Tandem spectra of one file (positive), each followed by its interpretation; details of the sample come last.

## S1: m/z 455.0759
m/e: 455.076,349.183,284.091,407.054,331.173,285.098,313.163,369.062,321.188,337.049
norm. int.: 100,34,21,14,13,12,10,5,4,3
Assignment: No confident match or formula. RT 4.2 min.

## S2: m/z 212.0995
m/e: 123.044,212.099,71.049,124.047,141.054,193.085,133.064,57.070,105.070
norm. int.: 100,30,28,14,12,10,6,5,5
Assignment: Fragments with one fitting formula: 71.049 C4H7O+, 57.070 C4H9+. RT 4.2 min.

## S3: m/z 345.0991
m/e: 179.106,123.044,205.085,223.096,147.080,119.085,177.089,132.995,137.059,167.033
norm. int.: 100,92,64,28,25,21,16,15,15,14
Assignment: C15H21O7S+; most likely C15H20O7S as [M+H]+. No structure assigned. RT 4.2 min.
Peak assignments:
- 119.085 C9H11+
- 123.044 C7H7O2+
- 132.995 C4H5O3S+
- 137.059 C8H9O2+
- 147.080 C10H11O+
- 167.033 C8H7O4+
- 179.106 C11H15O2+
- 205.085 C12H13O3+
- 223.096 C12H15O4+

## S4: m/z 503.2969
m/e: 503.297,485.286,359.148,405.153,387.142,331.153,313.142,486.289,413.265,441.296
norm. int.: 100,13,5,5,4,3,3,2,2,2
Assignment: Ion formula probably C27H44NaO7+. RT 4.3 min.

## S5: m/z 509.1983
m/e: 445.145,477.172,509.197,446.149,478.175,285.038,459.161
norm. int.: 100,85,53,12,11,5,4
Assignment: Ion formula probably C23H34NaO11+. RT 4.3 min.
Peak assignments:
- 477.172 C22H30NaO10+ (loss of CH4O)
- 509.197 C23H34NaO11+ (precursor)

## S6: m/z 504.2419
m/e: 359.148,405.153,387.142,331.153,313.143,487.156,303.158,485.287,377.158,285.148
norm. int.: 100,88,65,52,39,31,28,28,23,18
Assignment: Ion formula probably C23H38NO11+. Another ion of the same compound would help confirm this. RT 4.3 min.
Peak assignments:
- 359.148 C20H23O6+
- 377.158 C20H25O7+
- 387.142 C21H23O7+
- 405.153 C21H25O8+ (loss of C2H13NO3)

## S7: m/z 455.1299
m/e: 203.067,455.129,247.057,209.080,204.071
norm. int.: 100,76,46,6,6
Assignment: Ion formula probably C22H24NaO9+. RT 4.3 min.
Peak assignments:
- 203.067 C10H12NaO3+
- 209.080 C11H13O4+
- 247.057 C11H12NaO5+
- 455.129 C22H24NaO9+ (precursor)

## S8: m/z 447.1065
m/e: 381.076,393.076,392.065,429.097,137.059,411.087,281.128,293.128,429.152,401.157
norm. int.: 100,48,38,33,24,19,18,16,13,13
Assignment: Neutral losses: H2O to 429.097, 3 H2O to 393.076. RT 4.4 min.

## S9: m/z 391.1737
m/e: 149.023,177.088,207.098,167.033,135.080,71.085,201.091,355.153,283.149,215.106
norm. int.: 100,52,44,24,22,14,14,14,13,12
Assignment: Ion formula probably C21H27O7+. RT 4.6 min.
Peak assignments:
- 71.085 C5H11+
- 135.080 C9H11O+
- 149.023 C8H5O3+
- 167.033 C8H7O4+
- 201.091 C13H13O2+
- 215.106 C14H15O2+
- 355.153 C21H23O5+ (loss of 2 H2O)
Candidates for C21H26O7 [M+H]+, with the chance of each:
- Salvinorin B, COC(=O)C1CC(O)C(=O)C2C1(C)CCC1C(=O)OC(c3ccoc3)CC12C: 0.17
- something else: 0.83

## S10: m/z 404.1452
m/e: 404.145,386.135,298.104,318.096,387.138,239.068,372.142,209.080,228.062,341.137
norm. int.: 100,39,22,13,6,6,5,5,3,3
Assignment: Tentative formulas, best first: C17H27NO8P+ (score 0.43, explains 82%). Neutral losses: H2O to 386.135. RT 4.6 min.

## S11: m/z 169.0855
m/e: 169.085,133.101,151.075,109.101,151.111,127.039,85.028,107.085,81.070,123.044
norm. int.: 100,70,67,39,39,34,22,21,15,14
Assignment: C9H13O3+; most likely C9H12O3 as [M+H]+. No structure assigned. RT 4.6 min.
Peak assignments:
- 81.070 C6H9+ (loss of C3H4O3)
- 85.028 C4H5O2+ (loss of C5H8O)
- 107.085 C8H11+ (loss of CH2O3)
- 123.044 C7H7O2+ (loss of C2H6O)
- 127.039 C6H7O3+ (loss of C3H6)
- 151.075 C9H11O2+ (loss of H2O)
- 169.085 C9H13O3+ (precursor)
Candidates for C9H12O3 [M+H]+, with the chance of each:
- 5-acetyl-2,6-dimethyl-2,3-dihydropyran-4-one, CC(=O)C1=C(C)OC(C)CC1=O: 0.21
- 2-acetyl-3-hydroxy-5-methylcyclohex-2-en-1-one, CC(=O)C1=C(O)CC(C)CC1=O: 0.12
- something else: 0.67

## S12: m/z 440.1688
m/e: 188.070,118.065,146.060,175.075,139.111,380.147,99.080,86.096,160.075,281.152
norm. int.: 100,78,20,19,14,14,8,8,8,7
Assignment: C24H26NO7+; most likely C24H25NO7 as [M+H]+. No structure assigned. Likely class: Quinolines and derivatives. RT 4.7 min.
Peak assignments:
- 86.096 C5H12N+
- 99.080 C6H11O+
- 118.065 C8H8N+
- 139.111 C9H15O+
- 146.060 C9H8NO+
- 160.075 C10H10NO+
- 175.075 C11H11O2+
- 188.070 C11H10NO2+
- 281.152 C19H21O2+
- 380.147 C22H22NO5+ (loss of C2H4O2)

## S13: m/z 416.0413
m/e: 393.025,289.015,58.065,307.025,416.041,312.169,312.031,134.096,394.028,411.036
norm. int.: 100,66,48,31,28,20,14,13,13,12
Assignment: Fragments with one fitting formula: 134.096 C9H12N+, 58.065 C3H8N+. RT 4.9 min.

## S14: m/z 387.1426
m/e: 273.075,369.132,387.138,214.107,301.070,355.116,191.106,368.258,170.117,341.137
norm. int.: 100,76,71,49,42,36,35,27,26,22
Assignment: Neutral losses: H2O to 369.132, CH4O to 355.116, CH2O2 to 341.137. Fragments with one fitting formula: 170.117 C9H16NO2+. RT 5.1 min.

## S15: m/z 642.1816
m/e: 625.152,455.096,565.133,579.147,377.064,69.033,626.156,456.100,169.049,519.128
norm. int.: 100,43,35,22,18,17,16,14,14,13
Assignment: Tentative formulas, best first: C31H32NO14+ (score 0.41, explains 87%); C29H34F2NO11S+ (score 0.22, explains 95%). Fragments with one fitting formula: 69.033 C4H5O+. RT 5.1 min.

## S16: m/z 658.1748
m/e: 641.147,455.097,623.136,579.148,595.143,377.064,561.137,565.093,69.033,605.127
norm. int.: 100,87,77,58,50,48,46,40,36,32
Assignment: Ion formula probably C31H32NO15+. Likely class: Benzopyrans. RT 5.1 min.
Peak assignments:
- 69.033 C4H5O+
- 377.064 C21H13O7+
- 455.097 C23H19O10+
- 561.137 C30H25O11+ (loss of CH7NO4)
- 579.148 C30H27O12+ (loss of CH5NO3)
- 595.143 C30H27O13+ (loss of CH5NO2)
- 605.127 C31H25O13+ (loss of 2 H2O + NH3)
- 623.136 C31H27O14+ (loss of H2O + NH3)
- 641.147 C31H29O15+ (loss of NH3)

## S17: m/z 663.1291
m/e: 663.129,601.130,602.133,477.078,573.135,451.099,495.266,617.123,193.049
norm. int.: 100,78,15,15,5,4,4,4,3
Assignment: C31H28NaO15+; most likely C31H28O15 as [M+Na]+. No structure assigned. Another ion of the same compound would help confirm this. RT 5.1 min.
Peak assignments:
- 193.049 C10H9O4+
- 451.099 C22H20NaO9+
- 477.078 C23H18NaO10+
- 601.130 C30H26NaO12+ (loss of CH2O3)
- 617.123 C30H26NaO13+ (loss of CH2O2)
- 663.129 C31H28NaO15+ (precursor)

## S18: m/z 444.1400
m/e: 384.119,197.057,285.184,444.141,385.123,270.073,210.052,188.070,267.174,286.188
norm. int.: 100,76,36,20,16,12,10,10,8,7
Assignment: Ion formula probably C24H23NNaO6+. RT 5.1 min.
Peak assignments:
- 188.070 C11H10NO2+
- 197.057 C11H10NaO2+
- 210.052 C11H9NNaO2+
- 270.073 C13H13NNaO4+
- 384.119 C22H19NNaO4+ (loss of C2H4O2)
- 444.141 C24H23NNaO6+ (precursor)

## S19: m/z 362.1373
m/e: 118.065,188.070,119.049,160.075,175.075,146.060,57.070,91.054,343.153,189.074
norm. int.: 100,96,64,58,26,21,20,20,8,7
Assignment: C22H20NO4+; most likely C22H19NO4 as [M+H]+. No structure assigned. RT 5.2 min.
Peak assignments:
- 57.070 C4H9+
- 91.054 C7H7+
- 118.065 C8H8N+
- 119.049 C8H7O+
- 146.060 C9H8NO+
- 160.075 C10H10NO+
- 175.075 C11H11O2+
- 188.070 C11H10NO2+

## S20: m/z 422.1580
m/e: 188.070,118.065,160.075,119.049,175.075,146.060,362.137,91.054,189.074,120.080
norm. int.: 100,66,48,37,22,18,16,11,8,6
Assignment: Ion formula probably C24H24NO6+. Another ion of the same compound would help confirm this. RT 5.2 min.
Peak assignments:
- 91.054 C7H7+
- 118.065 C8H8N+
- 119.049 C8H7O+
- 120.080 C8H10N+
- 146.060 C9H8NO+
- 160.075 C10H10NO+
- 175.075 C11H11O2+
- 188.070 C11H10NO2+
- 362.137 C22H20NO4+ (loss of C2H4O2)

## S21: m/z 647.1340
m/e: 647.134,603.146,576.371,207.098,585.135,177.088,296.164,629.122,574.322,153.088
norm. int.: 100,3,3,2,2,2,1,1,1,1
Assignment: Ion formula probably C31H28NaO14+. A better scan would help confirm this. RT 5.2 min.

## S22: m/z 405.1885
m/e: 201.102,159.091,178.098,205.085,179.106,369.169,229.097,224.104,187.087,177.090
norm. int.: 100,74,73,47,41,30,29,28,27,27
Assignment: Ion formula probably C22H29O7+. A better scan would help confirm this. RT 5.2 min.
Peak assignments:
- 177.090 C11H13O2+
- 178.098 C11H14O2+•
- 179.106 C11H15O2+
- 205.085 C12H13O3+
- 224.104 C12H16O4+•
- 369.169 C22H25O5+ (loss of 2 H2O)

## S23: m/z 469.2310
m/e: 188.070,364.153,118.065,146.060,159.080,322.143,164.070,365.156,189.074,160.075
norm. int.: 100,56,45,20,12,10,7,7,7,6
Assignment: Tentative formulas, best first: C26H33N2O6+ (score 0.19, explains 92%). Fragments with one fitting formula: 118.065 C8H8N+. RT 5.2 min.

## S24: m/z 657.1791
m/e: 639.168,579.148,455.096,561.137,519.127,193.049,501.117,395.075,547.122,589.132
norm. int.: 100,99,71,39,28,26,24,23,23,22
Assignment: Tentatively COC(=O)C1(C(O)C(C)CC(=O)O)CC(=O)c2c(ccc(-c3ccc4c(c3O)C(=O)CC(C(=O)OC)(C3OC(=O)CC3C)O4)c2O)O1 or a related isomer (C32H32O15, [M+H]+). RT 5.3 min.
Peak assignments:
- 193.049 C10H9O4+
- 395.075 C21H15O8+
- 455.096 C23H19O10+
- 519.127 C28H23O10+
- 547.122 C29H23O11+
- 561.137 C30H25O11+ (loss of C2H8O4)
- 579.148 C30H27O12+ (loss of C2H6O3)
- 589.132 C31H25O12+ (loss of CH8O3)
- 639.168 C32H31O14+ (loss of H2O)
Candidates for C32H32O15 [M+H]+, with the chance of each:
- COC(=O)C12Oc3ccc(-c4ccc5c(c4O)C(=O)C4(O)C(O)CC(C)C(O)C4(C(=O)OC)O5)c(O)c3C(O)=C1C(=O)CC(C)C2O: 0.11
- COC(=O)C1(C(O)C(C)CC(=O)O)CC(=O)c2c(ccc(-c3ccc4c(c3O)C(=O)CC(C(=O)OC)(C3OC(=O)CC3C)O4)c2O)O1: 0.03
- something else: 0.86

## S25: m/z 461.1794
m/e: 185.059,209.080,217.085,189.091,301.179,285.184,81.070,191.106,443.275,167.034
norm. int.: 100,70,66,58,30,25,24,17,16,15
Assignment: Ion formula probably C24H29O9+. RT 5.3 min.
Peak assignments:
- 81.070 C6H9+
- 167.034 C8H7O4+
- 185.059 C12H9O2+
- 189.091 C12H13O2+
- 191.106 C12H15O2+
- 209.080 C11H13O4+
- 217.085 C13H13O3+
- 285.184 C19H25O2+
- 301.179 C19H25O3+

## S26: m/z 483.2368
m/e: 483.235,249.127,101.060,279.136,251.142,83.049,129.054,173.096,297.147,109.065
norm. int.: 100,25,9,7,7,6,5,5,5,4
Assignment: C28H35O7+; most likely C28H34O7 as [M+H]+. No structure assigned. RT 5.3 min.
Peak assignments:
- 83.049 C5H7O+
- 101.060 C5H9O2+
- 109.065 C7H9O+
- 129.054 C6H9O3+
- 173.096 C12H13O+
- 249.127 C18H17O+
- 251.142 C18H19O+
- 279.136 C19H19O2+
- 483.235 C28H35O7+ (precursor)

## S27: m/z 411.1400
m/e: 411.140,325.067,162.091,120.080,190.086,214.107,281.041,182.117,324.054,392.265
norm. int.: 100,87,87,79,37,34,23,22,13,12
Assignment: Fragments with one fitting formula: 120.080 C8H10N+. Often a marker: 120.080 (phenylalanine immonium); isomers are possible. RT 5.4 min.

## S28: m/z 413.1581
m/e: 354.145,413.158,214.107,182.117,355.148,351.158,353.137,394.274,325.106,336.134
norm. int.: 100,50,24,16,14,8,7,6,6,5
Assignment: Ion formula probably C23H25O7+. A better scan would help confirm this. RT 5.5 min.
Peak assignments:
- 325.106 C19H17O5+ (loss of C4H8O2)
- 351.158 C22H23O4+ (loss of CH2O3)
- 353.137 C21H21O5+ (loss of C2H4O2)
- 354.145 C21H22O5+•
- 413.158 C23H25O7+ (precursor)

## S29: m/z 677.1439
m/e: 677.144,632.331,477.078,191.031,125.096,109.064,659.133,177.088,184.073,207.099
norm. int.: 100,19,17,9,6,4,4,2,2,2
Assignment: C32H30NaO15+; most likely C32H30O15 as [M+Na]+. No structure assigned. Another ion of the same compound would help confirm this. RT 5.5 min.
Peak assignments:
- 109.064 C7H9O+
- 125.096 C8H13O+
- 177.088 C9H14NaO2+
- 191.031 C8H8NaO4+
- 207.099 C10H16NaO3+
- 477.078 C23H18NaO10+
- 659.133 C32H28NaO14+ (loss of H2O)
- 677.144 C32H30NaO15+ (precursor)

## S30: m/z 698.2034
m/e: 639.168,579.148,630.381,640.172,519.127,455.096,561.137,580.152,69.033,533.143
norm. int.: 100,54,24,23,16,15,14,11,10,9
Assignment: Tentative formulas, best first: C32H37NNaO15+ (score 0.29, explains 87%). Fragments with one fitting formula: 69.033 C4H5O+. RT 5.9 min.

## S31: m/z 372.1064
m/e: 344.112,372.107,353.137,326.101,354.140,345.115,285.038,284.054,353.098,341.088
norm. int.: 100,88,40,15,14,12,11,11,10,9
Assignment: C19H18NO7+; most likely C19H17NO7 as [M+H]+. No structure assigned. RT 6.0 min.
Peak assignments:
- 284.054 C15H10NO5+ (loss of C4H8O2)
- 285.038 C15H9O6+ (loss of C4H9NO)
- 326.101 C18H16NO5+ (loss of CH2O2)
- 344.112 C18H18NO6+ (loss of CO)
- 372.107 C19H18NO7+ (precursor)
Candidates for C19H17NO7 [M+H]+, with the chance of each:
- CCCCc1cc2c(c(O)c1OC)C(=O)c1[nH]c(C(=O)O)cc(=O)c1C2=O (in silico): 0.11
- something else: 0.89

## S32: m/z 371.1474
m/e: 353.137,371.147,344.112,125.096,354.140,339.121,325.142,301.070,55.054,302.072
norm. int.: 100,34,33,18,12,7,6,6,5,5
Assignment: C21H23O6+; most likely C21H22O6 as [M+H]+. No structure assigned. RT 6.1 min.
Peak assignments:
- 55.054 C4H7+
- 125.096 C8H13O+
- 301.070 C16H13O6+ (loss of C5H10)
- 325.142 C20H21O4+ (loss of CH2O2)
- 339.121 C20H19O5+ (loss of CH4O)
- 353.137 C21H21O5+ (loss of H2O)
- 371.147 C21H23O6+ (precursor)

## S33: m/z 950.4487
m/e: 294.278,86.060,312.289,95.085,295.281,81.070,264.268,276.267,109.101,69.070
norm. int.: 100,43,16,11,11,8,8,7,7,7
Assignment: Fragments with one fitting formula: 109.101 C8H13+, 95.085 C7H11+, 86.060 C4H8NO+, 81.070 C6H9+, 69.070 C5H9+. RT 6.1 min.

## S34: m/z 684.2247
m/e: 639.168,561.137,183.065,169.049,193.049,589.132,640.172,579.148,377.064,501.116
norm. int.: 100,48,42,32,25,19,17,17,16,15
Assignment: Ion formula probably C34H38NO14+. Another ion of the same compound would help confirm this. RT 6.1 min.
Peak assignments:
- 169.049 C8H9O4+
- 183.065 C9H11O4+
- 193.049 C10H9O4+
- 377.064 C21H13O7+
- 579.148 C30H27O12+
- 589.132 C31H25O12+ (loss of C3H13NO2)
- 639.168 C32H31O14+ (loss of C2H7N)

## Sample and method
Source: Alternaria
MS platform: Q Exactive
Extract: ethyl acetate
Time: 3 weeks
Method: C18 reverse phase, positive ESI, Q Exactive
Material: fungal culture extract
Dataset: Chemical and Genetic Fungal Diversity
Keywords: LCMS, ALTERNARIA
Repository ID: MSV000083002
